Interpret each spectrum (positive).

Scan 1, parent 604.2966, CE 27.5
554.2596 100 C27H40NO11+ loss of CH6O2
257.1175 70 C16H17O3+
137.0598 66 C8H9O2+
410.2177 61 C21H32NO7+
572.2711 52 C27H42NO12+ loss of CH4O
375.1801 48
604.2969 47 C28H46NO13+ precursor
161.0599 37 C10H9O2+
586.2870 36 C28H44NO12+ loss of H2O
91.0549 36 C7H7+
81.0342 35 C5H5O+
392.2068 34 C21H30NO6+
424.2334 34 C22H34NO7+
93.0705 32 C7H9+
147.0441 32 C9H7O2+
121.0651 27 C8H9O+
61.0293 27 C2H5O2+
85.0290 27 C4H5O2+
Result: C28H46NO13+; most likely C28H45NO13 as [M+H]+. No structure assigned.

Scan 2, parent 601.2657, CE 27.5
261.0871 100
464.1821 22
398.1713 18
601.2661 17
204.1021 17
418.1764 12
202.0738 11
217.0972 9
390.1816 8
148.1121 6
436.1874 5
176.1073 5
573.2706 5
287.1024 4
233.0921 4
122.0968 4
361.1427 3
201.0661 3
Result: Low-mass fragments fit 148.1121 C10H14N+. Formula candidates: C33H37N4O7+ (score 0.37, explains 94%).

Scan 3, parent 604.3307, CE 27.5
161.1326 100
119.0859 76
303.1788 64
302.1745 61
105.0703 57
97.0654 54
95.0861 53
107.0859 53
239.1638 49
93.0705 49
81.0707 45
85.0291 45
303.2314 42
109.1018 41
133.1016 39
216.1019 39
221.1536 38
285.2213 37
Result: Low-mass fragments fit 161.1326 C12H17+, 133.1016 C10H13+, 119.0859 C9H11+, 109.1018 C8H13+, 107.0859 C8H11+, 105.0703 C8H9+, 97.0654 C6H9O+, 95.0861 C7H11+, 93.0705 C7H9+.

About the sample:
Organism listed for the study: Adiantum capillus-veneris
Mass spectrometer: Q Exactive
Title: Reference metabolome of Adiantum capillus-veneris, several tissues, redundant spectra removed
